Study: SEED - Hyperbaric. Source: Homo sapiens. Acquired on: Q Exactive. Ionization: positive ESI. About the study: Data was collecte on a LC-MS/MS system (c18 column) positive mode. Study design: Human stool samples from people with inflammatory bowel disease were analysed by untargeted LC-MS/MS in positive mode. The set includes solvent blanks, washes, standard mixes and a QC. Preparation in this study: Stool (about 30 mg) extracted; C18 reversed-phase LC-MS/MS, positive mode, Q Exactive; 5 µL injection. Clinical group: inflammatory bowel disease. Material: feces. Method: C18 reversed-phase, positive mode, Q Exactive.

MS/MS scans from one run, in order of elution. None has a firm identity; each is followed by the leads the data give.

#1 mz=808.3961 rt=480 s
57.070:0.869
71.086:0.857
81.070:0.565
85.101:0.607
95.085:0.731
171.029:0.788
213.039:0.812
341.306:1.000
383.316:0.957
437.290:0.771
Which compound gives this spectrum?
Best ion formula, uncertain: C37H62NO18+. Confidence 0.61.
Peaks:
- 57.070 C4H9+
- 71.086 C5H11+
- 81.070 C6H9+
- 85.101 C6H13+
- 95.085 C7H11+
- 171.029 C7H7O5+
- 213.039 C9H9O6+
- 341.306 C21H41O3+
- 383.316 C23H43O4+
- 437.290 C25H41O6+
Ranked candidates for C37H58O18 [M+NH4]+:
- CCCCCCCCCCCCCCCCCC(=O)OCC(COC(=O)C(OC(C)=O)C(OC(C)=O)C(=O)O)OC(=O)C(OC(C)=O)C(OC(C)=O)C(=O)O (40%)
- other (60%)

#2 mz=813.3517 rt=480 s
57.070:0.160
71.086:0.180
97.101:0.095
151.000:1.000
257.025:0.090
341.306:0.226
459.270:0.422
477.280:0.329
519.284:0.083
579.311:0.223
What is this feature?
Small ions: 97.101 C7H13+, 71.086 C5H11+, 57.070 C4H9+. No confident formula. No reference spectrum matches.

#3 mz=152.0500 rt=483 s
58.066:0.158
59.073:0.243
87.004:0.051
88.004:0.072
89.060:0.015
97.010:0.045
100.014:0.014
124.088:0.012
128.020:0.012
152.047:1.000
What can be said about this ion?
Small ions: 89.060 C4H9O2+, 58.066 C3H8N+. No confident formula. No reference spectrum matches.

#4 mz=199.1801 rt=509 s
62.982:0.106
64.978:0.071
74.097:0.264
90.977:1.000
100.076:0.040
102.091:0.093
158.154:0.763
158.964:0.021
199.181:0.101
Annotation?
Best ion formula, uncertain: C11H23N2O+.

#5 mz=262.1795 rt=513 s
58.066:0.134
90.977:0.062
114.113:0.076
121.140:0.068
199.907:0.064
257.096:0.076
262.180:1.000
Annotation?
Best ion formula, uncertain: C16H24NO2+.

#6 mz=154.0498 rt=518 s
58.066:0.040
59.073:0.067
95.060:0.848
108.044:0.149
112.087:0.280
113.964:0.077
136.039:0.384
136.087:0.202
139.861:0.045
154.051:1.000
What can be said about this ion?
Ion C7H8NO3+, likely [M+H]+ of C7H7NO3; structure open.

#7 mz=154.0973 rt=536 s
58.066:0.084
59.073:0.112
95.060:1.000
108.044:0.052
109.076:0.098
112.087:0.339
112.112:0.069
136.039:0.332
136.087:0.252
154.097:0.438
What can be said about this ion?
Tentatively N-Acetylhistamine, CC(=O)NCCc1c[nH]cn1 or a related isomer (C7H11N3O, [M+H]+). Confidence 0.54.
Peaks:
- 58.066 C3H8N+
- 95.060 C5H7N2+
- 108.044 C6H6NO+
- 109.076 C6H9N2+
- 112.087 C5H10N3+
- 136.087 C7H10N3+
- 154.097 C7H12N3O+ (precursor)
Ranked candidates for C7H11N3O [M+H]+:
- N-Acetylhistamine, CC(=O)NCCc1c[nH]cn1 (42%)
- other (58%)

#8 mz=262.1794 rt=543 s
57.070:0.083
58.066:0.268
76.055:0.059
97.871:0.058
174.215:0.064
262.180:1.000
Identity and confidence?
Best ion formula, uncertain: C16H24NO2+. Confidence 0.84.
Peaks:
- 57.070 C4H9+
- 58.066 C3H8N+
- 262.180 C16H24NO2+ (precursor)
Ranked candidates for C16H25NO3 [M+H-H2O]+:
- Axomadol, COc1cccc(C2(O)CC(O)CCC2CN(C)C)c1 (30%)
- other (70%)

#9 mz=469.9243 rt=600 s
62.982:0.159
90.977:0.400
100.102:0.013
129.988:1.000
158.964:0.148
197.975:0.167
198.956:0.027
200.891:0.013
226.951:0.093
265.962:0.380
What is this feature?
Reads as inorganic or metal-containing ion. Confidence 0.80.

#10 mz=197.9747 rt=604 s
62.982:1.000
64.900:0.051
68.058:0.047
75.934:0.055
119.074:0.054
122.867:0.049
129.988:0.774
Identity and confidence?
Reads as inorganic or metal-containing ion. Confidence 0.65.

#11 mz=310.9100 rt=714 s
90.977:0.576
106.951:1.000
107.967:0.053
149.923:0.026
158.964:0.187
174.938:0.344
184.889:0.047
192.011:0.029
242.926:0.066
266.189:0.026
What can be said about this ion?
Reads as inorganic or metal-containing ion. Confidence 0.80.

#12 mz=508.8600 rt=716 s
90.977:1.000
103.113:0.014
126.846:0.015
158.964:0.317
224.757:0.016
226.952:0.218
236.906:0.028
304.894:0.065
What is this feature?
Reads as inorganic or metal-containing ion. Confidence 0.80.

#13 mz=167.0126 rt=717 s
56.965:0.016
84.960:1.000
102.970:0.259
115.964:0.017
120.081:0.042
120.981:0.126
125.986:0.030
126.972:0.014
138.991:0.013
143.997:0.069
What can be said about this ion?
Reads as inorganic or metal-containing ion. Confidence 0.80.

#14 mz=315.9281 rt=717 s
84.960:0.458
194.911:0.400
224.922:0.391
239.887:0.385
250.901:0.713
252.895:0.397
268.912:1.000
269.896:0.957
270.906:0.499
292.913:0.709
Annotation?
Reads as inorganic or metal-containing ion. Confidence 0.80.

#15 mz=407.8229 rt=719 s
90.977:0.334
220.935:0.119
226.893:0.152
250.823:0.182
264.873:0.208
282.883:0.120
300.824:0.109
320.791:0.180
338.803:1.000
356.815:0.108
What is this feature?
Reads as inorganic or metal-containing ion. Confidence 0.80.

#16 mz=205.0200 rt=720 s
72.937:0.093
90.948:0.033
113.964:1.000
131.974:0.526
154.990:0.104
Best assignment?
Reads as inorganic or metal-containing ion. Confidence 0.80.

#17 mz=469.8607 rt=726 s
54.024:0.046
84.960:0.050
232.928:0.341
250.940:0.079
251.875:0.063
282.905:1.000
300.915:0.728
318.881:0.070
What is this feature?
Reads as inorganic or metal-containing ion. Confidence 0.80.
